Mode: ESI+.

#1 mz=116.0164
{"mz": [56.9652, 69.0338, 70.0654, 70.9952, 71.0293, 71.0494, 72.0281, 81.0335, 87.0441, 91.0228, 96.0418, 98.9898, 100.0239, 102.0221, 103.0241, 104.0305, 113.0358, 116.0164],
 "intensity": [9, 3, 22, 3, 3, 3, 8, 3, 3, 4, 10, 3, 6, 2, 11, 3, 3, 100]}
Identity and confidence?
Assigned ions: 98.9898 C4H3OS+, 70.9952 C3H3S+, 69.0338 C4H5O+. Ion formula probably C4H6NOS+. Observed at 0.4 min.

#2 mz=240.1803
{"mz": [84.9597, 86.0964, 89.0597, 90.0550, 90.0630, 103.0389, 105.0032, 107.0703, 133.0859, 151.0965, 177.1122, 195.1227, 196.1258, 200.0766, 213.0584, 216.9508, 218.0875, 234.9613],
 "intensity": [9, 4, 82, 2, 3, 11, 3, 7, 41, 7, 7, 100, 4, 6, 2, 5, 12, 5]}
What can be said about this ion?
Peaks explained: 195.1227 C8H19O5+, 89.0597 C4H9O2+. Likely 3,6,9,12-Tetraoxatetradecan-1-ol, CCOCCOCCOCCOCCO (C10H22O5, [M+NH4]+). Class: Organooxygen compounds. Observed at 0.4 min.
Chance of each structure for C10H22O5 [M+NH4]+: 3,6,9,12-Tetraoxatetradecan-1-ol, CCOCCOCCOCCOCCO 0.71 | something else 0.29

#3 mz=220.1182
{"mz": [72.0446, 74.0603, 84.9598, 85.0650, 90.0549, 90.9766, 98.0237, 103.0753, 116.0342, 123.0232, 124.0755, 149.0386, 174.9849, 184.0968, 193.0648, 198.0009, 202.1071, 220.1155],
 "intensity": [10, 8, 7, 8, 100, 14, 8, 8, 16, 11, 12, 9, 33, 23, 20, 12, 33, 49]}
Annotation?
Peaks explained: 202.1071 C9H16NO4+, 90.0549 C3H8NO2+. [M+H]+ of C9H17NO5; best candidate, uncertain: pantothenic acid, CC(C)(CO)C(O)C(=O)NCCC(=O)O. Observed at 0.5 min.
Chance of each structure for C9H17NO5 [M+H]+: pantothenic acid, CC(C)(CO)C(O)C(=O)NCCC(=O)O 0.61 | something else 0.39

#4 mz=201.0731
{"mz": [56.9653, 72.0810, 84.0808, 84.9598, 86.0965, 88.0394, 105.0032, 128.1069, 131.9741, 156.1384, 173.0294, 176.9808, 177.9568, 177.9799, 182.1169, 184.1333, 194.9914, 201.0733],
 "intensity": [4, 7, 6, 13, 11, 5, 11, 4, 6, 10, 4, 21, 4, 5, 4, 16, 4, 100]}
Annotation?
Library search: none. No confident formula. Observed at 0.5 min.

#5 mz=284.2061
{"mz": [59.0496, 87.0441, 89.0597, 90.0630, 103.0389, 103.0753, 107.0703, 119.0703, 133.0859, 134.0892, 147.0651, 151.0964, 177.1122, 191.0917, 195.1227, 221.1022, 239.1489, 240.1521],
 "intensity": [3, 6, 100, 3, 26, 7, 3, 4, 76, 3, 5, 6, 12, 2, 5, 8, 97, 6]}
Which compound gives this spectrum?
Main product ions: 239.1489 C10H23O6+, 103.0753 C5H11O2+, 103.0389 C4H7O3+, 89.0597 C4H9O2+. Likely formula C12H26O6 ([M+NH4]+, ion C12H30NO6+). Observed at 0.6 min.

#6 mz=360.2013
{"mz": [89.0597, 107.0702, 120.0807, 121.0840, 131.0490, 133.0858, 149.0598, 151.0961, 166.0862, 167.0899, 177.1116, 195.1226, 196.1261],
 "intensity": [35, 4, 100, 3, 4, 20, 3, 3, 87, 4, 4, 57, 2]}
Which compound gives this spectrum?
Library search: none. Formula candidates: C17H30NO7+ 0.81. If C17H30NO7+: fragments: 195.1226 C8H19O5+, 177.1116 C8H17O4+, 166.0862 C9H12NO2+, 89.0597 C4H9O2+. Observed at 0.5 min.

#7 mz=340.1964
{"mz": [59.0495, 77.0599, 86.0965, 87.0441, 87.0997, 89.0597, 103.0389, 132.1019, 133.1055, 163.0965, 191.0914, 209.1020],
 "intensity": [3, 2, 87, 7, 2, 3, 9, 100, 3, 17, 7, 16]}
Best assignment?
Ion formula probably C14H30NO8+. Observed at 0.4 min.

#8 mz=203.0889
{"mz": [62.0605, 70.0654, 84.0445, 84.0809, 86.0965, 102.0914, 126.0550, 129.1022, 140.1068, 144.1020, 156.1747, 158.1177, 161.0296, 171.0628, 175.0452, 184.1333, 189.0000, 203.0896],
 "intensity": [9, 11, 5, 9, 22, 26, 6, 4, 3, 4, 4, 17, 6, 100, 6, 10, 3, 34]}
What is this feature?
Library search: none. No confident formula. Precursor loses CH4O to 171.0628. Low-mass fragments fit 84.0809 C5H10N+, 70.0654 C4H8N+, 62.0605 C2H8NO+. Observed at 0.4 min.

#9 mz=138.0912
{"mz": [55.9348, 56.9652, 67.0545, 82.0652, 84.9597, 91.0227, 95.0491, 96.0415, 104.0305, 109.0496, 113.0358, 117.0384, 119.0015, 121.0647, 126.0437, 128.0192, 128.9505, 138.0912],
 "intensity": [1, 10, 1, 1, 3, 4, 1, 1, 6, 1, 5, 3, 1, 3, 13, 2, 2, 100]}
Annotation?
Composition C8H12NO+; not identified further. This scan alone may not settle the call. Observed at 0.5 min.

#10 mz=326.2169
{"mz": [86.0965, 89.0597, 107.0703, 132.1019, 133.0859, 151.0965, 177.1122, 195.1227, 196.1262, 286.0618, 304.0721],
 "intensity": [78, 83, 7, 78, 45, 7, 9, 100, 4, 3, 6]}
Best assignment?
Ion formula probably C14H32NO7+. Another ion of the same compound would help confirm this. Observed at 0.4 min.

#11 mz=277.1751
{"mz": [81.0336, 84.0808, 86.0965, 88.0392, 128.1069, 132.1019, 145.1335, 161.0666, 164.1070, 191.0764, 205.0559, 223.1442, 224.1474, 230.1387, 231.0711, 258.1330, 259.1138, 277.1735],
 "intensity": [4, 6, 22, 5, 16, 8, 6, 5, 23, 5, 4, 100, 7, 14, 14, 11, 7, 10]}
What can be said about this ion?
Peaks explained: 230.1387 C11H20NO4+, 223.1442 C12H19N2O2+, 164.1070 C10H14NO+, 132.1019 C6H14NO2+, 128.1069 C7H14NO+, 86.0965 C5H12N+. Likely formula C12H24N2O5 ([M+H]+, ion C12H25N2O5+). Observed at 0.4 min.
Chance of each structure for C12H24N2O5 [M+H]+: CC(=O)NCCCCCNCC(=O)C(O)C(O)CO (in silico) 0.12 | something else 0.88

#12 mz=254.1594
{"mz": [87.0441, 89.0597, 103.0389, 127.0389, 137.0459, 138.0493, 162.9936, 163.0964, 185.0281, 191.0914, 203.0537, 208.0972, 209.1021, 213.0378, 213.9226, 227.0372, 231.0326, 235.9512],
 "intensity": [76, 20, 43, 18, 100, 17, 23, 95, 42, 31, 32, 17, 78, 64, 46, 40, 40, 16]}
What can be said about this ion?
Composition C11H20N5O2+; not identified further. This scan alone may not settle the call. Observed at 0.4 min.

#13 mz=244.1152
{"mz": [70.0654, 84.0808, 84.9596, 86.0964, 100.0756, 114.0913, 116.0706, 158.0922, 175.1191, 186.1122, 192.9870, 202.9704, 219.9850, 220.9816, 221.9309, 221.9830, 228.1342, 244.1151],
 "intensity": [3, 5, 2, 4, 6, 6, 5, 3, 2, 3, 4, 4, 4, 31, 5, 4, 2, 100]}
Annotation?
Ion formula probably C9H19NNaO5+. Another ion of the same compound would help confirm this. Observed at 0.4 min.

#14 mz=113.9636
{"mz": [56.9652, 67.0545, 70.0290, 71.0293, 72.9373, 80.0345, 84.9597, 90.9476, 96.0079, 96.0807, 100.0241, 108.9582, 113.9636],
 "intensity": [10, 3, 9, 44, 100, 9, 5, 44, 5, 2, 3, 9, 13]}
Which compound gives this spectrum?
Reads as iron adduct ion (FeC2H4NO+). Observed at 0.5 min.

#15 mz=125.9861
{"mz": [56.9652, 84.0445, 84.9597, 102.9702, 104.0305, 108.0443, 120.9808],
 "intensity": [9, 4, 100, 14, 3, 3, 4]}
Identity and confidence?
Reads as calcium adduct ion (CaC3H4NO2+). Observed at 0.5 min.

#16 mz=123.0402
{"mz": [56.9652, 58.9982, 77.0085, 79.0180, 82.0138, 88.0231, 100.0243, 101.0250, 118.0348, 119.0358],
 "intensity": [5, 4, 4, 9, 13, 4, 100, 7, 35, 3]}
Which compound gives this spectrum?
Reads as magnesium adduct ion (MgC4H7N2O+). Observed at 0.4 min.

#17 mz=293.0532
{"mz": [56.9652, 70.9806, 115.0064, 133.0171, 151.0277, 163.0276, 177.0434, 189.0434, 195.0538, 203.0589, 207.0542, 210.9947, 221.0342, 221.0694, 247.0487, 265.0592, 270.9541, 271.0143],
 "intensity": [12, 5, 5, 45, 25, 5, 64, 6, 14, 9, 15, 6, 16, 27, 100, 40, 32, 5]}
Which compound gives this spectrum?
Reads as calcium adduct ion (CaC9H17O8+). Observed at 0.5 min.

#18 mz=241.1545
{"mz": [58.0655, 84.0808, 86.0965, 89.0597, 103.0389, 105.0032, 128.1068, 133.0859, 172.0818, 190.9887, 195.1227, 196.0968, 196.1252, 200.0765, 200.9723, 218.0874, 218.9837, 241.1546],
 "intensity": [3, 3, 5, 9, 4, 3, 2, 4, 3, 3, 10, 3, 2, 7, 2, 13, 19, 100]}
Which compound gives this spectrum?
Composition C12H21N2O3+; not identified further. This scan alone may not settle the call. Observed at 0.4 min.

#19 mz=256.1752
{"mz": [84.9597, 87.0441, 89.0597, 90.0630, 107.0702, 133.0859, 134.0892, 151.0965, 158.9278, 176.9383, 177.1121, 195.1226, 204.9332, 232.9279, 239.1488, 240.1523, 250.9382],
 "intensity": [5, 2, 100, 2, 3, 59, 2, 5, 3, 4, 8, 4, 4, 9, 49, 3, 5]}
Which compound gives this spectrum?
Main product ions: 239.1488 C10H23O6+, 177.1121 C8H17O4+, 151.0965 C6H15O4+, 89.0597 C4H9O2+. Likely pentaethylene glycol, OCCOCCOCCOCCOCCO or a close isomer (C10H22O6, [M+NH4]+). Class: Organooxygen compounds. Observed at 0.6 min.
Chance of each structure for C10H22O6 [M+NH4]+: pentaethylene glycol, OCCOCCOCCOCCOCCO 0.45 | something else 0.55

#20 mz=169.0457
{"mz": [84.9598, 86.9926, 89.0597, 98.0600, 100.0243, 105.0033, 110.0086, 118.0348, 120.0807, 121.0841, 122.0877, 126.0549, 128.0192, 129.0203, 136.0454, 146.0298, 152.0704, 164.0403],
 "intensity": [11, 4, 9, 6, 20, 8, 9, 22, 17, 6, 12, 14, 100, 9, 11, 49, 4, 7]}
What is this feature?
Reads as magnesium adduct ion (MgC5H9N2O3+). This scan alone may not settle the call. Observed at 0.5 min.

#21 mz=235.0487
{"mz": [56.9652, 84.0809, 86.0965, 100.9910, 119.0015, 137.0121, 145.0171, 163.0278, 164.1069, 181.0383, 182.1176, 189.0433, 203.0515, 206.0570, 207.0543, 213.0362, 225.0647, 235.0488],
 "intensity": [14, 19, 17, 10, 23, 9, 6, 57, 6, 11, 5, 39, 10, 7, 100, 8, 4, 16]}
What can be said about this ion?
Likely metal adduct ion. Observed at 0.4 min.

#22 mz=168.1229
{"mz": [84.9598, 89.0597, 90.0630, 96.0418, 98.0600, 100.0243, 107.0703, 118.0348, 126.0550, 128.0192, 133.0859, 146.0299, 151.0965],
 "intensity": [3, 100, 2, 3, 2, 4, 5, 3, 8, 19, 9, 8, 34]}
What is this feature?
Main product ions: 151.0965 C6H15O4+, 107.0703 C4H11O3+, 89.0597 C4H9O2+. Likely Triethylene glycol, OCCOCCOCCO (C6H14O4, [M+NH4]+). Observed at 0.4 min.
Chance of each structure for C6H14O4 [M+NH4]+: Triethylene glycol, OCCOCCOCCO 0.78 | something else 0.22

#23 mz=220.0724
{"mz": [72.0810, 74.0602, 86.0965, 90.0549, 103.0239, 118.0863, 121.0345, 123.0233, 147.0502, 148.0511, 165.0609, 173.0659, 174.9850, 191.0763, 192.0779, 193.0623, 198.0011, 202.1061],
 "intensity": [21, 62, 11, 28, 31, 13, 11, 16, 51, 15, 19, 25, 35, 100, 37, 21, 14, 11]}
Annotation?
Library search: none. No confident formula. Precursor loses HCN to 193.0623. Low-mass fragments fit 90.0549 C3H8NO2+, 74.0602 C3H8NO+, 72.0810 C4H10N+. Observed at 0.4 min.

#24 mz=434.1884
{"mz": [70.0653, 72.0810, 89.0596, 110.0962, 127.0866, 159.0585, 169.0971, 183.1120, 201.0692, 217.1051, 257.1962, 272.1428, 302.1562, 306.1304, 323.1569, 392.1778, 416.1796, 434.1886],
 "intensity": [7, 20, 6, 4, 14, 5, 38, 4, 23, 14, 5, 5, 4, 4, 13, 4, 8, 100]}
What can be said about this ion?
Likely formula C17H31N5O4S2 ([M+H]+, ion C17H32N5O4S2+). Class: Carboxylic acids and derivatives. Observed at 0.5 min.

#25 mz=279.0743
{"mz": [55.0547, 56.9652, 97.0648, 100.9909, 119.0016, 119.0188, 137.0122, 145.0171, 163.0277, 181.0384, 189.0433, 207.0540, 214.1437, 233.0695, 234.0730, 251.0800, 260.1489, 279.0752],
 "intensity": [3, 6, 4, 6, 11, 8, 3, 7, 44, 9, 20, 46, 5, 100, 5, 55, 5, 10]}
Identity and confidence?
Likely metal adduct ion. Observed at 0.5 min.

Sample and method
Organism or sample type: Homo sapiens
Acquired on: Q Exactive
Study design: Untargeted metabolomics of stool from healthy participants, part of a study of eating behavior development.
Method: C18 RP-UHPLC, Q Exactive, positive mode
Extract: ethanol-water (9:1)
Material: stool
Clinical group: healthy
Project: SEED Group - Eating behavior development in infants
